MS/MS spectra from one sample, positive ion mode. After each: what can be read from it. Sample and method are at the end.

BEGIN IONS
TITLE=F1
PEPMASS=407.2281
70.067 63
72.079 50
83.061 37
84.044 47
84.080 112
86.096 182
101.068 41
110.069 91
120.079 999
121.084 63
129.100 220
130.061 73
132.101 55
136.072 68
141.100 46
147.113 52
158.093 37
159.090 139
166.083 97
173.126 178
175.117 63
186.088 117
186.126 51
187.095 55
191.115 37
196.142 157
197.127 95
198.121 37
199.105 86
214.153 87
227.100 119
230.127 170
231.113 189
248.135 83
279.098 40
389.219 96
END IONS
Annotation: Likely formula C20H30N4O5 ([M+H]+, ion C20H31N4O5+). Likely class: Polypeptides. Confidence 0.95. Observed at 3.3 min.
Chance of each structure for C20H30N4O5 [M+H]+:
  0.10 Gln-Phe-Leu, CC(C)CC(NC(=O)C(Cc1ccccc1)NC(=O)C(N)CCC(N)=O)C(=O)O
  0.06 Gln-Phe-Ile, CCC(C)C(NC(=O)C(Cc1ccccc1)NC(=O)C(N)CCC(N)=O)C(=O)O
  0.84 not listed
Peak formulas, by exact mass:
  248.135: C13H18N3O2+ (loss of C7H13NO3)
  231.113: C18H15+ (loss of C2H16N4O5)
  230.127: C13H16N3O+ (loss of C7H15NO4)
  227.100: C10H15N2O4+ (loss of C10H16N2O)
  214.153: C10H20N3O2+ (loss of C10H11NO3)
  199.105: C9H15N2O3+
  197.127: C10H17N2O2+
  196.142: C10H18N3O+
  186.126: C13H16N+
  186.088: C12H12NO+
  175.117: C6H15N4O2+
  173.126: C8H17N2O2+
  159.090: C10H11N2+
  141.100: C7H13N2O+
  132.101: C6H14NO2+
  129.100: C6H13N2O+
  110.069: C5H8N3+
  101.068: C4H9N2O+
  86.096: C5H12N+
  84.080: C5H10N+
  84.044: C4H6NO+
  72.079: C4H10N+

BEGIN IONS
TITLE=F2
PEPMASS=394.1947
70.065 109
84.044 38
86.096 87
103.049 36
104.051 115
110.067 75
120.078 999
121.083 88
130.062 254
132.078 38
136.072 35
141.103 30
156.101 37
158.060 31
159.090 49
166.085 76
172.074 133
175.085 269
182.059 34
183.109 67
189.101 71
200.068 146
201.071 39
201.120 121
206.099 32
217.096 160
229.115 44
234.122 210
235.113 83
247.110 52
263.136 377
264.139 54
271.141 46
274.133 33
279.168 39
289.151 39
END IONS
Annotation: Likely formula C19H27N3O6 ([M+H]+, ion C19H28N3O6+). Confidence 0.85. Observed at 3.3 min.
Chance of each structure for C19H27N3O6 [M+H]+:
  0.15 Asp-Phe-Leu, CC(C)CC(NC(=O)C(Cc1ccccc1)NC(=O)C(N)CC(=O)O)C(=O)O
  0.08 Asp-Phe-Ile, CCC(C)C(NC(=O)C(Cc1ccccc1)NC(=O)C(N)CC(=O)O)C(=O)O
  0.77 not listed
Peak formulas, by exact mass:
  271.141: C16H19N2O2+ (loss of C3H9NO4)
  263.136: C14H19N2O3+ (loss of C5H9NO3)
  247.110: C18H15O+ (loss of CH13N3O5)
  234.122: C12H16N3O2+ (loss of C7H12O4)
  229.115: C10H17N2O4+ (loss of C9H11NO2)
  217.096: C12H13N2O2+ (loss of C7H15NO4)
  201.120: C9H17N2O3+ (loss of C10H11NO3)
  200.068: C12H10NO2+ (loss of C7H18N2O4)
  189.101: C11H13N2O+
  183.109: C9H15N2O2+
  175.085: C10H11N2O+
  172.074: C11H10NO+
  166.085: C9H12NO2+
  159.090: C10H11N2+
  130.062: C9H8N+
  86.096: C5H12N+
  70.065: C4H8N+

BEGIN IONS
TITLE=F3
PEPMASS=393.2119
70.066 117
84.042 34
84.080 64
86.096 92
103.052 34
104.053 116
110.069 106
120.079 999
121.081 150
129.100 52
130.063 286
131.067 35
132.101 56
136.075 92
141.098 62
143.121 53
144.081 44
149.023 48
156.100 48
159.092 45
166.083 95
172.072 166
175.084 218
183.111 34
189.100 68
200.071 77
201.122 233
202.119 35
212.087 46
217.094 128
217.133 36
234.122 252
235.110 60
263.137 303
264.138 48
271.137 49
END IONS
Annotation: Likely formula C19H28N4O5 ([M+H]+, ion C19H29N4O5+). Likely class: Polypeptides. Confidence 0.97. Observed at 3.3 min.
Chance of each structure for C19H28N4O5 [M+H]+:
  0.30 Asn-Phe-Leu, CC(C)CC(NC(=O)C(Cc1ccccc1)NC(=O)C(N)CC(N)=O)C(=O)O
  0.09 Asn-Phe-Ile, CCC(C)C(NC(=O)C(Cc1ccccc1)NC(=O)C(N)CC(N)=O)C(=O)O
  0.61 not listed
Peak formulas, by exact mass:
  271.137: C11H19N4O4+ (loss of C8H10O)
  263.137: C14H19N2O3+ (loss of C5H10N2O2)
  235.110: C17H15O+ (loss of C2H14N4O4)
  234.122: C12H16N3O2+ (loss of C7H13NO3)
  217.094: C12H13N2O2+ (loss of C7H16N2O3)
  201.122: C9H17N2O3+ (loss of C10H12N2O2)
  189.100: C11H13N2O+
  175.084: C10H11N2O+
  156.100: C8H14NO2+
  149.023: C8H5O3+
  132.101: C6H14NO2+
  130.063: C9H8N+
  129.100: C6H13N2O+
  110.069: C5H8N3+
  86.096: C5H12N+
  84.080: C5H10N+
  70.066: C4H8N+

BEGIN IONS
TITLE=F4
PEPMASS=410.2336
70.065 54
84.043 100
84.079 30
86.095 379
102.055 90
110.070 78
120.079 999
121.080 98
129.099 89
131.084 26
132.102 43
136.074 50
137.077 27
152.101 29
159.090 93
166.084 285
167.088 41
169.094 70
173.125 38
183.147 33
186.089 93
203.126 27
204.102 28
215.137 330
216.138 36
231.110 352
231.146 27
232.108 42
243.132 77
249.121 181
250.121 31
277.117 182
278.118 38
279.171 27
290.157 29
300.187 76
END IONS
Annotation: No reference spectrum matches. No confident formula. By mass alone: 102.055 C4H8NO2+, 86.095 C5H12N+, 70.065 C4H8N+. Possible markers: 86.095 (leucine or isoleucine immonium). Observed at 3.3 min.

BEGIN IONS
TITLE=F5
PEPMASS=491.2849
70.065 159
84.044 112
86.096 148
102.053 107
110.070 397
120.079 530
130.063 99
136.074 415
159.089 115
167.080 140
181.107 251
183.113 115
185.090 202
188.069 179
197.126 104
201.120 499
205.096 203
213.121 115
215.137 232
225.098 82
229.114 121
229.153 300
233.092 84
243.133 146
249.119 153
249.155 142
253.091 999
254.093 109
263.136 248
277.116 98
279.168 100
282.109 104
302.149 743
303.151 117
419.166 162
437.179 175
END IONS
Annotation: Likely formula C25H38N4O6 ([M+H]+, ion C25H39N4O6+). Likely class: Carboxylic acids and derivatives. A better scan would help confirm this. Confidence 0.91. Observed at 3.3 min.
Chance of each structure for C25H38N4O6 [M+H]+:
  0.30 tyrosyl-l-valyl-l-prolyl-l-leucine, CC(C)CC(NC(=O)C1CCCN1C(=O)C(NC(=O)C(N)Cc1ccc(O)cc1)C(C)C)C(=O)O
  0.04 CCC(C)C(NC(=O)C1CCCN1C(=O)C(NC(=O)C(N)Cc1ccc(O)cc1)C(C)C)C(=O)O (in silico)
  0.66 not listed
Peak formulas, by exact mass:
  302.149: C16H20N3O3+ (loss of C9H19NO3)
  279.168: C15H23N2O3+
  277.116: C14H17N2O4+
  263.136: C14H19N2O3+
  253.091: C10H13N4O4+
  243.133: C11H19N2O4+
  229.153: C11H21N2O3+
  229.114: C10H17N2O4+
  225.098: C14H13N2O+
  215.137: C10H19N2O3+
  213.121: C10H17N2O3+
  205.096: C11H13N2O2+
  201.120: C9H17N2O3+
  197.126: C10H17N2O2+
  188.069: C11H10NO2+
  185.090: C8H13N2O3+
  167.080: C8H11N2O2+
  159.089: C10H11N2+
  130.063: C9H8N+
  110.070: C5H8N3+
  102.053: C4H8NO2+
  86.096: C5H12N+
  84.044: C4H6NO+
  70.065: C4H8N+

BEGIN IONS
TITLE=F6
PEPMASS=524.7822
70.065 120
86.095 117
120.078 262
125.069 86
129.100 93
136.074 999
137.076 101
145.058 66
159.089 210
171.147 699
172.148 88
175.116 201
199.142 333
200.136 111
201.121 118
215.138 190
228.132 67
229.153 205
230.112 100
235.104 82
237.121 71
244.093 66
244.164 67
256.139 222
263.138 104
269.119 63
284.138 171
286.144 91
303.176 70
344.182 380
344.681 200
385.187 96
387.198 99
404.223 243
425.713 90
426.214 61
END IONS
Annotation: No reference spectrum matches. No confident formula. By mass alone: 86.095 C5H12N+, 70.065 C4H8N+. Observed at 3.3 min.

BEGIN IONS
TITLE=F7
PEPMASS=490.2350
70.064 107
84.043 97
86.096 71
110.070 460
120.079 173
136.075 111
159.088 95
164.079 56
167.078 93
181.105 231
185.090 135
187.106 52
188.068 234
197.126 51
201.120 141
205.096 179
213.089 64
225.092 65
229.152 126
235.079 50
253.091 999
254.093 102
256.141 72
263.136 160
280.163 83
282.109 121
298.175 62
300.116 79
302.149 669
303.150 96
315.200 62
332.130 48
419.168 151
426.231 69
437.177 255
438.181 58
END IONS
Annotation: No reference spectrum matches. No confident formula. By mass alone: 86.096 C5H12N+, 70.064 C4H8N+. Observed at 3.3 min.

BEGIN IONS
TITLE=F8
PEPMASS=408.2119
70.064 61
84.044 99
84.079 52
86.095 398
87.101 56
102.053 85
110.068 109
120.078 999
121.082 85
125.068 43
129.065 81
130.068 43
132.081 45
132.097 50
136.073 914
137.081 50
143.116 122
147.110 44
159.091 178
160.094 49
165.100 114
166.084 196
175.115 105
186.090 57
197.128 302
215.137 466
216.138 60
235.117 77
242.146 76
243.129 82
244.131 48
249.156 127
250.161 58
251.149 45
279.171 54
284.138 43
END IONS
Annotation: Likely formula C20H29N3O6 ([M+H]+, ion C20H30N3O6+). Confidence 0.94. Observed at 3.3 min.
Chance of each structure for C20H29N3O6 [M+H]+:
  0.15 Glu-Ile-Phe, CCC(C)C(NC(=O)C(N)CCC(=O)O)C(=O)NC(Cc1ccccc1)C(=O)O
  0.12 Glu-Leu-Phe, CC(C)CC(NC(=O)C(N)CCC(=O)O)C(=O)NC(Cc1ccccc1)C(=O)O
  0.73 not listed
Peak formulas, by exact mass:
  249.156: C14H21N2O2+ (loss of C6H9NO4)
  244.131: C15H18NO2+ (loss of C5H12N2O4)
  242.146: C11H20N3O3+ (loss of C9H10O3)
  235.117: C10H19O6+ (loss of C10H11N3)
  215.137: C10H19N2O3+ (loss of C10H11NO3)
  197.128: C10H17N2O2+
  186.090: C12H12NO+
  166.084: C9H12NO2+
  165.100: C9H13N2O+
  159.091: C10H11N2+
  143.116: C7H15N2O+
  129.065: C5H9N2O2+
  125.068: C6H9N2O+
  102.053: C4H8NO2+
  86.095: C5H12N+
  84.079: C5H10N+
  84.044: C4H6NO+
  70.064: C4H8N+

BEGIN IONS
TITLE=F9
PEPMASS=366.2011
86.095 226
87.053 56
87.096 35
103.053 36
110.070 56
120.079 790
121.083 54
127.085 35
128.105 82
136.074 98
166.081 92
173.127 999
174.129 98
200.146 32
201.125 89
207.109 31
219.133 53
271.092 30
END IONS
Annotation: [M+H]+ of C18H27N3O5; a weak lead is Ser-Leu-Phe, CC(C)CC(NC(=O)C(N)CO)C(=O)NC(Cc1ccccc1)C(=O)O or something close to it. Likely class: Polypeptides. Confidence 0.53. Observed at 3.3 min.
Chance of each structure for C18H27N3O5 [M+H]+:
  0.26 Ser-Leu-Phe, CC(C)CC(NC(=O)C(N)CO)C(=O)NC(Cc1ccccc1)C(=O)O
  0.07 Ser-Ile-Phe, CCC(C)C(NC(=O)C(N)CO)C(=O)NC(Cc1ccccc1)C(=O)O
  0.67 not listed
Peak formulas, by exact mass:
  219.133: C9H19N2O4+ (loss of C9H9NO)
  201.125: C14H17O+ (loss of C4H11N3O4)
  173.127: C8H17N2O2+ (loss of C10H11NO3)
  166.081: C4H12N3O4+
  128.105: C7H14NO+
  110.070: C5H8N3+
  87.053: C3H7N2O+
  86.095: C5H12N+

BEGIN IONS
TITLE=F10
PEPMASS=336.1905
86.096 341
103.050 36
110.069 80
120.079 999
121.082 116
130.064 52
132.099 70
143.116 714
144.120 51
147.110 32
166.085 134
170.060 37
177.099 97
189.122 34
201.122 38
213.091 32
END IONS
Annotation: [M+H]+ of C17H25N3O4; a weak lead is Gly-Leu-Phe, CC(C)CC(NC(=O)CN)C(=O)NC(Cc1ccccc1)C(=O)O or something close to it. Confidence 0.52. Observed at 3.3 min.
Chance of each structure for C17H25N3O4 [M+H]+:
  0.19 Gly-Leu-Phe, CC(C)CC(NC(=O)CN)C(=O)NC(Cc1ccccc1)C(=O)O
  0.06 Leu-Gly-Phe, CC(C)CC(N)C(=O)NCC(=O)NC(Cc1ccccc1)C(=O)O
  0.06 Gly-Ile-Phe, CCC(C)C(NC(=O)CN)C(=O)NC(Cc1ccccc1)C(=O)O
  0.03 Gly-Phe-Leu, CC(C)CC(NC(=O)C(Cc1ccccc1)NC(=O)CN)C(=O)O
  0.66 not listed
Peak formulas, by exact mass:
  177.099: C10H13N2O+ (loss of C7H13NO3)
  166.085: C9H12NO2+ (loss of C8H14N2O2)
  143.116: C7H15N2O+ (loss of C10H11NO3)
  132.099: C6H14NO2+
  130.064: C9H8N+
  110.069: C5H8N3+
  86.096: C5H12N+

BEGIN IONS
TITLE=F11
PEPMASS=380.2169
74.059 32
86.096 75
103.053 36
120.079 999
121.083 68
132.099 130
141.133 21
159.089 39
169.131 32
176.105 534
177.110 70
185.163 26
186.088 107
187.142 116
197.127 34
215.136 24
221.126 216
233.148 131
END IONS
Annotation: [M+H]+ of C19H29N3O5; a weak lead is Phe-Leu-Thr, CC(C)CC(NC(=O)C(N)Cc1ccccc1)C(=O)NC(C(=O)O)C(C)O or something close to it. Confidence 0.52. Observed at 3.4 min.
Peak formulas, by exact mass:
  233.148: C10H21N2O4+ (loss of C9H9NO)
  221.126: C12H17N2O2+ (loss of C7H13NO3)
  187.142: C9H19N2O2+ (loss of C10H11NO3)
  186.088: C12H12NO+ (loss of C7H18N2O4)
  176.105: C11H14NO+
  86.096: C5H12N+

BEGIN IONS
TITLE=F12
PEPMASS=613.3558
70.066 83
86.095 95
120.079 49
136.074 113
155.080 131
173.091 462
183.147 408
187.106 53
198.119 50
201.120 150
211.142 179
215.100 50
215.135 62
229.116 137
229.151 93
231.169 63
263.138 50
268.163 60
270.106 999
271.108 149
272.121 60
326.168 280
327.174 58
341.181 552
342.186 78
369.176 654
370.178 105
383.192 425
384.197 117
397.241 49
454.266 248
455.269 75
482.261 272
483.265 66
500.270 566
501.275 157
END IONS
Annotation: Ion formula probably C28H49N6O9+. Confidence 0.66. Observed at 3.4 min.
Peak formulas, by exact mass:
  482.261: C27H36N3O5+ (loss of CH13N3O4)
  454.266: C26H36N3O4+ (loss of C2H13N3O5)
  383.192: C17H27N4O6+
  369.176: C16H25N4O6+
  341.181: C15H25N4O5+
  326.168: C15H24N3O5+
  272.121: C11H18N3O5+
  270.106: C11H16N3O5+
  268.163: C13H22N3O3+
  231.169: C11H23N2O3+
  211.142: C11H19N2O2+
  201.120: C9H17N2O3+
  187.106: C8H15N2O3+
  183.147: C10H19N2O+
  173.091: C7H13N2O3+
  155.080: C7H11N2O2+
  86.095: C5H12N+
  70.066: C4H8N+

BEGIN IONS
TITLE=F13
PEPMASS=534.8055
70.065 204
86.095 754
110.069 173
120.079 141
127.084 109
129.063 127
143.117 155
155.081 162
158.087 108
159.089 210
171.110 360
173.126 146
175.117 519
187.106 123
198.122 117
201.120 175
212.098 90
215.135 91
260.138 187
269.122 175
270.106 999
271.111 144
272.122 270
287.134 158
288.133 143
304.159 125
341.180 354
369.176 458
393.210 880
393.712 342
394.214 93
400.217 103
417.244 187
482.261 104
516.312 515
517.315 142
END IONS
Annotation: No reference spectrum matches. No confident formula. By mass alone: 86.095 C5H12N+, 70.065 C4H8N+. Possible markers: 86.095 (leucine or isoleucine immonium), 70.065 (proline immonium). Observed at 3.4 min.

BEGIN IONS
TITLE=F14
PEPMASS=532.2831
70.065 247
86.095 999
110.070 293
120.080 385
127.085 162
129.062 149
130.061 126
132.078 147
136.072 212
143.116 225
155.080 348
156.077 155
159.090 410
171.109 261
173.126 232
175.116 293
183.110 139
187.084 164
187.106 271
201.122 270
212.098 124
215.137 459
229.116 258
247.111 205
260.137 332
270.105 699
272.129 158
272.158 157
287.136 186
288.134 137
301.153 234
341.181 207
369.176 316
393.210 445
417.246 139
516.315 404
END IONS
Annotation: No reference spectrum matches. No confident formula. By mass alone: 86.095 C5H12N+, 70.065 C4H8N+. Possible markers: 86.095 (leucine or isoleucine immonium), 70.065 (proline immonium). Observed at 3.4 min.

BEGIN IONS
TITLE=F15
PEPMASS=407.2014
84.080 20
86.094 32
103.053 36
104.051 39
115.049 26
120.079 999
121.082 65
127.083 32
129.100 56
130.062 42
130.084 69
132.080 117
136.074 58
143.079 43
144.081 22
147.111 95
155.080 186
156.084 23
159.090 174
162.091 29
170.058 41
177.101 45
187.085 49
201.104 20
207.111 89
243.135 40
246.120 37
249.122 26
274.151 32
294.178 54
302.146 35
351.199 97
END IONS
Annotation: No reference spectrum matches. Tentative formulas, best first: C17H31N2O9+ (89% of fragment height). By mass alone: 132.080 C9H10N+. Observed at 3.5 min.

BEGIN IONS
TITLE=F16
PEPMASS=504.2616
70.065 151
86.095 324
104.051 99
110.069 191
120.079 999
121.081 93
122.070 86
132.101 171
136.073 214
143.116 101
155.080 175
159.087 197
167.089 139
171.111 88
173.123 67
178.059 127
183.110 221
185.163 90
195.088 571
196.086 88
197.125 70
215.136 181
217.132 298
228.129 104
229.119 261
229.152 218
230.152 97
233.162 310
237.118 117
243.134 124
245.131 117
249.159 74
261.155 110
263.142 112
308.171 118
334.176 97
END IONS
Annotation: Ion formula probably C24H42NO8S+. The call may need more than this one scan. Confidence 0.59. Observed at 3.5 min.
Peak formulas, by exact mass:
  249.159: C19H21+
  243.134: C16H19O2+
  229.119: C15H17O2+
  167.089: C6H15O5+

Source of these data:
Sample origin: Mus musculus
Acquired on: impact
Method: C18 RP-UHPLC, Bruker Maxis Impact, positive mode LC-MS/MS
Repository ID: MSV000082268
